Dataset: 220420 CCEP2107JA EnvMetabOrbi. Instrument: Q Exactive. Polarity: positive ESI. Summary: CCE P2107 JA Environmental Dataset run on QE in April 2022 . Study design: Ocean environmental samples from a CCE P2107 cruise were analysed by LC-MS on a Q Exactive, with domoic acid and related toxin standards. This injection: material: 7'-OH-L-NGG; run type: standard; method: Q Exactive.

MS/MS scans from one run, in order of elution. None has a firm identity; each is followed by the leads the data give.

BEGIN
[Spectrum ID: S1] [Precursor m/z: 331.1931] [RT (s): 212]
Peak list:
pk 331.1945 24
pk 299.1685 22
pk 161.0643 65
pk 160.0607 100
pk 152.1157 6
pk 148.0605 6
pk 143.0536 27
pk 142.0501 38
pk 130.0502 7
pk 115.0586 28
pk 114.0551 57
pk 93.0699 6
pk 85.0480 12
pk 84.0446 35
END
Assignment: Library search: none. No formula scored well. Small ions: 114.0551 C5H8NO2+, 93.0699 C7H9+, 84.0446 C4H6NO+.

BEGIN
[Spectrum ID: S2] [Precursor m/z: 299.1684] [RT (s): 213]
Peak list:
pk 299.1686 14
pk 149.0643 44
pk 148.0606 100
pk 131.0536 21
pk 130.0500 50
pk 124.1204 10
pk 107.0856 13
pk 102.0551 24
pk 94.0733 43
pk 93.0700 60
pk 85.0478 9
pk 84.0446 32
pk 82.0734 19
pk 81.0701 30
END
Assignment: C15H24NO5+; most likely C15H23NO5 as [M+H]+. No structure assigned. The selected precursor is its M+1 isotope peak.

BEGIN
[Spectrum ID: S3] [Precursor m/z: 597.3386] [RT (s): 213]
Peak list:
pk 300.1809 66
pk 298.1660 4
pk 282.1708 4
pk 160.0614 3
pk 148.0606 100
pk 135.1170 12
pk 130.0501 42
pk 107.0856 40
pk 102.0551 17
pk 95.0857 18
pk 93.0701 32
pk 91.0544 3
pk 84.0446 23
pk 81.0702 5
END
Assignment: Tentative composition C30H49N2O10+.
Annotated peaks: 300.1809: C15H26NO5+ | 148.0606: C5H10NO4+ | 135.1170: C10H15+ | 107.0856: C8H11+ | 102.0551: C4H8NO2+ | 95.0857: C7H11+ | 93.0701: C7H9+ | 84.0446: C4H6NO+ | 81.0702: C6H9+

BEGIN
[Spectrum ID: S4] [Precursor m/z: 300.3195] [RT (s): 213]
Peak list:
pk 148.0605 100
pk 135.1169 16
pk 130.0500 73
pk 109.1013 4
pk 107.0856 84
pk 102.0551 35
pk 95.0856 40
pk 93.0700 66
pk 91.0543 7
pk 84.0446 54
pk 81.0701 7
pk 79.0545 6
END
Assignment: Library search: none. No formula scored well. Small ions: 95.0856 C7H11+, 93.0700 C7H9+, 91.0543 C7H7+, 84.0446 C4H6NO+, 81.0701 C6H9+, 79.0545 C6H7+.

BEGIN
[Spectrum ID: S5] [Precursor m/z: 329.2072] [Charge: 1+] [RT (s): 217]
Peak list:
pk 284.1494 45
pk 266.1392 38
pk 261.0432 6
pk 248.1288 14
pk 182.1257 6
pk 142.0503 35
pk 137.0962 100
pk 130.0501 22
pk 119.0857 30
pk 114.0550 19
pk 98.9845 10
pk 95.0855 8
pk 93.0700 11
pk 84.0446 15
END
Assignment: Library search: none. Formula candidates: C16H29N2O5+ 0.90. If right, neutral C16H28N2O5, [M+H]+. Assuming C16H29N2O5+: fragments: 284.1494 C14H22NO5+, 266.1392 C14H20NO4+, 248.1288 C14H18NO3+, 142.0503 C6H8NO3+, 137.0962 C9H13O+, 119.0857 C9H11+, 114.0550 C5H8NO2+, 95.0855 C7H11+, 93.0700 C7H9+, 84.0446 C4H6NO+. Losses from the precursor: C2H7N to 284.1494.

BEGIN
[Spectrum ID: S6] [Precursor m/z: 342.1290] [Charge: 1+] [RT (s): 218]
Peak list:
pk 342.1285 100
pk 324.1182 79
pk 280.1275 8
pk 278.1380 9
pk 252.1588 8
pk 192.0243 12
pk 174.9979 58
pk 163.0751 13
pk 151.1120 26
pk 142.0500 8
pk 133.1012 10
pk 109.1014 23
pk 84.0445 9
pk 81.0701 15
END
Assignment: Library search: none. Formula candidates: C17H25ClNO2S+ 0.15. Losses from the precursor: H2O to 324.1182. Small ions: 142.0500 C6H8NO3+, 133.1012 C10H13+, 109.1014 C8H13+, 84.0445 C4H6NO+, 81.0701 C6H9+.

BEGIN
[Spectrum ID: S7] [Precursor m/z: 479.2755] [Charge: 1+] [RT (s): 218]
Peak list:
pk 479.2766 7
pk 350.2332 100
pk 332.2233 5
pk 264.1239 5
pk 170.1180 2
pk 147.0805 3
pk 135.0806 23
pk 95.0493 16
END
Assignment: Tentative composition C25H39N2O7+.
Annotated peaks: 479.2766: C25H39N2O7+ precursor | 350.2332: C20H32NO4+ | 332.2233: C20H30NO3+ | 264.1239: C14H18NO4+ | 135.0806: C9H11O+ | 95.0493: C6H7O+

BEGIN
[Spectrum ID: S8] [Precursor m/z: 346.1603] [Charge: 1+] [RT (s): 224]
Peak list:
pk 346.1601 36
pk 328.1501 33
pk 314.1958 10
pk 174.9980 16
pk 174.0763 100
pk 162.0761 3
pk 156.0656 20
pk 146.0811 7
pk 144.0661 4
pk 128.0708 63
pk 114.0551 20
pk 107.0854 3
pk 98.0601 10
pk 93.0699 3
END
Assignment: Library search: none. Formula candidates: C14H24N3O7+ 0.59. If right, neutral C14H23N3O7, [M+H]+. Assuming C14H24N3O7+: fragment formulas: 328.1501 C14H22N3O6+, 174.9980 C4H3N2O6+, 174.0763 C7H12NO4+, 156.0656 C7H10NO3+, 146.0811 C6H12NO3+, 144.0661 C6H10NO3+, 128.0708 C6H10NO2+, 114.0551 C5H8NO2+, 98.0601 C5H8NO+. Losses from the precursor: H2O to 328.1501.

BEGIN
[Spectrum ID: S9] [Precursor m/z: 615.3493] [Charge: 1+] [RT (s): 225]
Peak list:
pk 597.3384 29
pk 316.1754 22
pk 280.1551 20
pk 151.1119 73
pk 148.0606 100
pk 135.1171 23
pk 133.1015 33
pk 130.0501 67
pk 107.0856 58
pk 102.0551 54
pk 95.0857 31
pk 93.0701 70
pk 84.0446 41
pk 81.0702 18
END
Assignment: Tentative composition C30H51N2O11+.
Annotated peaks: 597.3384: C30H49N2O10+ (H2O lost) | 316.1754: C15H26NO6+ | 280.1551: C15H22NO4+ | 151.1119: C10H15O+ | 148.0606: C5H10NO4+ | 135.1171: C10H15+ | 133.1015: C10H13+ | 107.0856: C8H11+ | 102.0551: C4H8NO2+ | 95.0857: C7H11+ | 93.0701: C7H9+ | 84.0446: C4H6NO+ | 81.0702: C6H9+

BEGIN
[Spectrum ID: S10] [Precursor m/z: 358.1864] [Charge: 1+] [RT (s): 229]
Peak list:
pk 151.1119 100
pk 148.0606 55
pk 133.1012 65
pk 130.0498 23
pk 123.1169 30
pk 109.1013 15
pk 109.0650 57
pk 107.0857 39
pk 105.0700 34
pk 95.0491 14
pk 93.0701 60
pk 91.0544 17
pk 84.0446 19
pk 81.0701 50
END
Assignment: Tentative composition C17H28NO7+.
Annotated peaks: 151.1119: C10H15O+ | 148.0606: C5H10NO4+ | 133.1012: C10H13+ | 123.1169: C9H15+ | 109.1013: C8H13+ | 109.0650: C7H9O+ | 107.0857: C8H11+ | 105.0700: C8H9+ | 95.0491: C6H7O+ | 93.0701: C7H9+ | 91.0544: C7H7+ | 84.0446: C4H6NO+ | 81.0701: C6H9+

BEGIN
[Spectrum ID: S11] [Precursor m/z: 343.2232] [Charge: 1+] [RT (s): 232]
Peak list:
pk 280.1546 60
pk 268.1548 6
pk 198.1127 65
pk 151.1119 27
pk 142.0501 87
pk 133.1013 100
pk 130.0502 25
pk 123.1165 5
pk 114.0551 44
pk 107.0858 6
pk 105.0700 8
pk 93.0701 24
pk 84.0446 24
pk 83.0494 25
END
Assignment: Tentative composition C17H31N2O5+.
Annotated peaks: 280.1546: C15H22NO4+ (C2H9NO lost) | 268.1548: C14H22NO4+ (C3H9NO lost) | 198.1127: C10H16NO3+ | 151.1119: C10H15O+ | 142.0501: C6H8NO3+ | 133.1013: C10H13+ | 123.1165: C9H15+ | 114.0551: C5H8NO2+ | 107.0858: C8H11+ | 105.0700: C8H9+ | 93.0701: C7H9+ | 84.0446: C4H6NO+ | 83.0494: C5H7O+

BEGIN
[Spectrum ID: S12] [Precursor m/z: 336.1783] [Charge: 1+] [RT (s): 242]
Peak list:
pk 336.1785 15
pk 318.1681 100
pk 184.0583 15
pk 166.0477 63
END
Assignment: Tentative composition C16H27NNaO5+.
Annotated peaks: 336.1785: C16H27NNaO5+ precursor | 318.1681: C16H25NNaO4+ (H2O lost) | 184.0583: C6H11NNaO4+ | 166.0477: C6H9NNaO3+

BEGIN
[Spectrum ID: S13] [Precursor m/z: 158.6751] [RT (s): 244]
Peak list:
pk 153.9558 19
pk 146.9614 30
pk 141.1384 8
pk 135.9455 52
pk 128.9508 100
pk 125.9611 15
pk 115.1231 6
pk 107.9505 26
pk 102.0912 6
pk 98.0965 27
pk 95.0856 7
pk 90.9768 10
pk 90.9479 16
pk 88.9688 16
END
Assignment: Likely inorganic or metal-containing ion.

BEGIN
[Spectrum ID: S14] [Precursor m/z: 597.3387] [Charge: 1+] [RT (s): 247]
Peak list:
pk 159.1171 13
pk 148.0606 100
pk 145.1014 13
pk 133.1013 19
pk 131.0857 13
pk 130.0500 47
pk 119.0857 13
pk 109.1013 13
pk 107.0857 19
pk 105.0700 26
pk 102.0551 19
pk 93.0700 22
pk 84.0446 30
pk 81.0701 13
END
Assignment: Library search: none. Formula candidates: C30H49N2O10+ 0.62. Assuming C30H49N2O10+: peaks explained: 159.1171 C12H15+, 148.0606 C5H10NO4+, 145.1014 C11H13+, 133.1013 C10H13+, 131.0857 C10H11+, 119.0857 C9H11+, 109.1013 C8H13+, 107.0857 C8H11+, 105.0700 C8H9+, 102.0551 C4H8NO2+, 93.0700 C7H9+, 84.0446 C4H6NO+, 81.0701 C6H9+.

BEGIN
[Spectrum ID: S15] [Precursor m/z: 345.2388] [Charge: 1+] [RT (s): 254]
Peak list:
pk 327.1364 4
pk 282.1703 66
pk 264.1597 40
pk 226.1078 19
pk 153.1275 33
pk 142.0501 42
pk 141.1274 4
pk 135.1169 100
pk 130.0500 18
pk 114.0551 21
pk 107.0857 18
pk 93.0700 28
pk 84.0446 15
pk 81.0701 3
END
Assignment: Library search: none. No formula scored well. Small ions: 153.1275 C10H17O+, 142.0501 C6H8NO3+, 135.1169 C10H15+, 114.0551 C5H8NO2+, 107.0857 C8H11+, 93.0700 C7H9+, 84.0446 C4H6NO+.

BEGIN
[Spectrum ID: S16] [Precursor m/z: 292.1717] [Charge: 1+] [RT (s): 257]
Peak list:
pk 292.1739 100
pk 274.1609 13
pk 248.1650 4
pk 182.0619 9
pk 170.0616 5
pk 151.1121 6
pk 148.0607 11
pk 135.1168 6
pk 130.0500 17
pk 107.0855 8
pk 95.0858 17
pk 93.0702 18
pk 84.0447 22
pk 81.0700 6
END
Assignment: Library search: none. No formula scored well. Losses from the precursor: H2O to 274.1609. Small ions: 151.1121 C10H15O+, 135.1168 C10H15+, 107.0855 C8H11+, 95.0858 C7H11+, 93.0702 C7H9+, 84.0447 C4H6NO+, 81.0700 C6H9+.

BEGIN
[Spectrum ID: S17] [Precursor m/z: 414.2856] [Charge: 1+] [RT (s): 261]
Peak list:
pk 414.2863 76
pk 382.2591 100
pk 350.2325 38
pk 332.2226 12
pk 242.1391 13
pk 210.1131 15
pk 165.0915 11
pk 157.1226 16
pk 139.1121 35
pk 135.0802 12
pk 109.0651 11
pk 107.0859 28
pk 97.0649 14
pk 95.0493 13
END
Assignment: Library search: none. Formula candidates: C22H40NO6+ 0.72. Assuming C22H40NO6+: fragment formulas: 382.2591 C21H36NO5+, 350.2325 C20H32NO4+, 332.2226 C20H30NO3+, 242.1391 C12H20NO4+, 210.1131 C11H16NO3+, 165.0915 C10H13O2+, 157.1226 C9H17O2+, 139.1121 C9H15O+, 135.0802 C9H11O+, 109.0651 C7H9O+, 107.0859 C8H11+, 97.0649 C6H9O+, 95.0493 C6H7O+. Losses from the precursor: CH4O to 382.2591.

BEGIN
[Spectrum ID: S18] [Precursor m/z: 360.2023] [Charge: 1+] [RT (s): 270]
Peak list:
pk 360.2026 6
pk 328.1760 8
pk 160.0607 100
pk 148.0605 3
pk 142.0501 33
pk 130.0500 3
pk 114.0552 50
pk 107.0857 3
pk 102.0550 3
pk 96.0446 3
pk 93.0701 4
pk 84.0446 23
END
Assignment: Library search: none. No formula scored well. Small ions: 160.0607 C6H10NO4+, 142.0501 C6H8NO3+, 114.0552 C5H8NO2+, 84.0446 C4H6NO+.

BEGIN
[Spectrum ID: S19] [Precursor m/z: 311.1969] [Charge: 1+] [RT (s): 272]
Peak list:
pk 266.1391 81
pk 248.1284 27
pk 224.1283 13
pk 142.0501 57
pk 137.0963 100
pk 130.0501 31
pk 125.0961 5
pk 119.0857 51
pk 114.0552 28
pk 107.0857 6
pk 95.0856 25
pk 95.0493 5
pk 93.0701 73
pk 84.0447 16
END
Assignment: Tentative composition C16H27N2O4+.
Annotated peaks: 266.1391: C14H20NO4+ (C2H7N lost) | 248.1284: C14H18NO3+ (C2H9NO lost) | 224.1283: C12H18NO3+ (C4H9NO lost) | 142.0501: C6H8NO3+ | 137.0963: C9H13O+ | 125.0961: C8H13O+ | 119.0857: C9H11+ | 114.0552: C5H8NO2+ | 107.0857: C8H11+ | 95.0856: C7H11+ | 95.0493: C6H7O+ | 93.0701: C7H9+ | 84.0447: C4H6NO+

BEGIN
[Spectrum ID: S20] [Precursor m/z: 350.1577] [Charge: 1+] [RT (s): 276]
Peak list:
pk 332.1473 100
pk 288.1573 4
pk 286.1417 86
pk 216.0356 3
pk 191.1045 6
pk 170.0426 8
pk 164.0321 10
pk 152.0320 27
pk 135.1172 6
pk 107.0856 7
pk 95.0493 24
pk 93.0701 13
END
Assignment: Tentative composition C16H25NNaO6+.
Annotated peaks: 332.1473: C16H23NNaO5+ (H2O lost) | 286.1417: C15H21NNaO3+ (CH2O2 + H2O lost) | 191.1045: C10H16NaO2+ | 170.0426: C5H9NNaO4+ | 164.0321: C6H7NNaO3+ | 152.0320: C5H7NNaO3+ | 135.1172: C10H15+ | 107.0856: C8H11+ | 95.0493: C6H7O+ | 93.0701: C7H9+

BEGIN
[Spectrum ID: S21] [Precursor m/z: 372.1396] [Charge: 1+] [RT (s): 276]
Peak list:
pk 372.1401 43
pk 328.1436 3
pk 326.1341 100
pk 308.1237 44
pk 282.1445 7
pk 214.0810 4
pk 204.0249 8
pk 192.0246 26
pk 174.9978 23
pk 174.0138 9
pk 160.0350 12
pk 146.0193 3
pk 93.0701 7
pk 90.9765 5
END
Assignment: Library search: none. Formula candidates: C18H27ClNO3S+ 0.16; C11H28NNaO9P+ 0.16. Losses from the precursor: CH2O2 to 326.1341, CH2O2 + H2O to 308.1237. Small ions: 93.0701 C7H9+.

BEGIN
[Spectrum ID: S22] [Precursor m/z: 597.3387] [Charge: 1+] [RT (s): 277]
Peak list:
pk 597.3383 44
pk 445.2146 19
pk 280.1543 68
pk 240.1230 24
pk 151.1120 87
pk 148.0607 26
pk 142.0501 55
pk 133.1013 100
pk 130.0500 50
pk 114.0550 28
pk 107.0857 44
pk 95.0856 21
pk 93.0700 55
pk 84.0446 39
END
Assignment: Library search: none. Formula candidates: C30H49N2O10+ 0.71. Assuming C30H49N2O10+: fragments: 280.1543 C15H22NO4+, 240.1230 C12H18NO4+, 151.1120 C10H15O+, 148.0607 C5H10NO4+, 142.0501 C6H8NO3+, 133.1013 C10H13+, 114.0550 C5H8NO2+, 107.0857 C8H11+, 95.0856 C7H11+, 93.0700 C7H9+, 84.0446 C4H6NO+.

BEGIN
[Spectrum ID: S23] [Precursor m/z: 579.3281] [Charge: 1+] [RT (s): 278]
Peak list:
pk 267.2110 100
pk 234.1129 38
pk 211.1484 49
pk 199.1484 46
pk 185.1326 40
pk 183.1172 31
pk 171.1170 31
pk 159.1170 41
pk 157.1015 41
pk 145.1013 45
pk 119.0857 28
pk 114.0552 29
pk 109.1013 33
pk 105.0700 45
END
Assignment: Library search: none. Formula candidates: C30H47N2O9+ 0.57. Assuming C30H47N2O9+: fragments: 267.2110 C20H27+, 234.1129 C13H16NO3+, 211.1484 C16H19+, 199.1484 C15H19+, 185.1326 C14H17+, 183.1172 C14H15+, 171.1170 C13H15+, 159.1170 C12H15+, 157.1015 C12H13+, 145.1013 C11H13+, 119.0857 C9H11+, 114.0552 C5H8NO2+, 109.1013 C8H13+, 105.0700 C8H9+.

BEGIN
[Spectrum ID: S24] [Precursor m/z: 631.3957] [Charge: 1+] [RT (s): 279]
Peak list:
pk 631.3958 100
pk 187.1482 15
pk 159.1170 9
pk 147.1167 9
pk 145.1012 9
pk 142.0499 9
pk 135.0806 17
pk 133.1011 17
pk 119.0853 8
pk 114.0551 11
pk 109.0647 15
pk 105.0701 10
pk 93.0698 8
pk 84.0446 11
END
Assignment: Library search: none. Formula candidates: C35H55N2O8+ 0.52. Assuming C35H55N2O8+: peaks explained: 187.1482 C14H19+, 159.1170 C12H15+, 147.1167 C11H15+, 145.1012 C11H13+, 142.0499 C6H8NO3+, 135.0806 C9H11O+, 133.1011 C10H13+, 119.0853 C9H11+, 114.0551 C5H8NO2+, 109.0647 C7H9O+, 105.0701 C8H9+, 93.0698 C7H9+, 84.0446 C4H6NO+.

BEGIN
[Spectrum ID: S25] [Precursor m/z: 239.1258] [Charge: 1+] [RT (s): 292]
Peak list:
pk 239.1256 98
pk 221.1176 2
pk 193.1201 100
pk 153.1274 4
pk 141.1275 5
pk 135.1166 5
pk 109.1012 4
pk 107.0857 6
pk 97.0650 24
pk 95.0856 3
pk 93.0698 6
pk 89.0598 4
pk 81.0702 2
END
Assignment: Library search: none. Formula candidates: C11H20NaO4+ 0.14. Losses from the precursor: CH2O2 to 193.1201. Small ions: 141.1275 C9H17O+, 135.1166 C10H15+, 97.0650 C6H9O+, 93.0698 C7H9+.

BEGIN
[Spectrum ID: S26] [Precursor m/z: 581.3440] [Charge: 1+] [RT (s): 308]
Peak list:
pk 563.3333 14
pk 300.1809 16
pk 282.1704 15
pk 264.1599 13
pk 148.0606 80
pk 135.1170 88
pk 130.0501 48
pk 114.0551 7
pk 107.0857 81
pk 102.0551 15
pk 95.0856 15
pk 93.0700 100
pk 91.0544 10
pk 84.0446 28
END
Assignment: C30H49N2O9+; most likely C30H48N2O9 as [M+H]+. No structure assigned.
Annotated peaks: 563.3333: C30H47N2O8+ (H2O lost) | 300.1809: C15H26NO5+ | 282.1704: C15H24NO4+ | 264.1599: C15H22NO3+ | 148.0606: C5H10NO4+ | 135.1170: C10H15+ | 114.0551: C5H8NO2+ | 107.0857: C8H11+ | 102.0551: C4H8NO2+ | 95.0856: C7H11+ | 93.0700: C7H9+ | 91.0544: C7H7+ | 84.0446: C4H6NO+

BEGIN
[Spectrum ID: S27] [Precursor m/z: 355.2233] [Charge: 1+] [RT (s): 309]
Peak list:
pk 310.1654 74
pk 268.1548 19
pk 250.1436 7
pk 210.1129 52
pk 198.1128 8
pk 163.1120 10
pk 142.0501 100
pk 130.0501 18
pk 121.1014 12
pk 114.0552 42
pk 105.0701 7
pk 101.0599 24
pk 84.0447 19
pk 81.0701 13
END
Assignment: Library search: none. No formula scored well. Losses from the precursor: C2H7N to 310.1654. Small ions: 163.1120 C11H15O+, 142.0501 C6H8NO3+, 121.1014 C9H13+, 114.0552 C5H8NO2+, 105.0701 C8H9+, 101.0599 C5H9O2+, 84.0447 C4H6NO+, 81.0701 C6H9+.

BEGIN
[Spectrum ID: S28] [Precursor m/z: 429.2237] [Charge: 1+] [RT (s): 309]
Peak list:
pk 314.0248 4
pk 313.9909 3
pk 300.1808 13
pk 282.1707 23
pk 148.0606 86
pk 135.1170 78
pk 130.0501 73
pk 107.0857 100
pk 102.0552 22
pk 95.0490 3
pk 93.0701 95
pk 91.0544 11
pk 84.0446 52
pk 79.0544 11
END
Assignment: Tentative composition C20H33N2O8+.
Annotated peaks: 300.1808: C15H26NO5+ | 282.1707: C15H24NO4+ | 148.0606: C5H10NO4+ | 135.1170: C10H15+ | 107.0857: C8H11+ | 102.0552: C4H8NO2+ | 93.0701: C7H9+ | 91.0544: C7H7+ | 84.0446: C4H6NO+ | 79.0544: C6H7+

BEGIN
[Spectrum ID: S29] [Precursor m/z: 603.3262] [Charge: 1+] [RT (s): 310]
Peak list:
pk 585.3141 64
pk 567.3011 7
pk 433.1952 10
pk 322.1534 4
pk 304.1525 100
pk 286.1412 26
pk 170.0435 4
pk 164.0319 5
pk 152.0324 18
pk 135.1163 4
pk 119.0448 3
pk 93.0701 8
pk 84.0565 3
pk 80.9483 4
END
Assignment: C30H48N2NaO9+; most likely C30H48N2O9 as [M+Na]+. No structure assigned. This ion alone may not settle the call.
Annotated peaks: 585.3141: C30H46N2NaO8+ (H2O lost) | 433.1952: C20H30N2NaO7+ | 304.1525: C15H23NNaO4+ | 286.1412: C15H21NNaO3+ | 164.0319: C6H7NNaO3+ | 152.0324: C5H7NNaO3+ | 135.1163: C10H15+ | 93.0701: C7H9+
